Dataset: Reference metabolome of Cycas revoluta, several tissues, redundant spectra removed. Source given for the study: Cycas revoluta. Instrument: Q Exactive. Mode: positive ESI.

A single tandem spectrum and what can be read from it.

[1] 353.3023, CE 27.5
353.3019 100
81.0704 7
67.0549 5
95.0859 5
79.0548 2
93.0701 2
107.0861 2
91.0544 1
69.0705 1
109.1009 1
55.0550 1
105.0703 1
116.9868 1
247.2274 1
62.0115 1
Low-mass fragments fit 109.1009 C8H13+, 107.0861 C8H11+, 105.0703 C8H9+, 95.0859 C7H11+, 93.0701 C7H9+, 91.0544 C7H7+, 81.0704 C6H9+, 79.0548 C6H7+, 69.0705 C5H9+, 67.0549 C5H7+. Often a marker: 91.0544 (benzyl or tropylium); isomers are possible. Formula candidates: C20H42NaO3+, score 0.19. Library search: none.
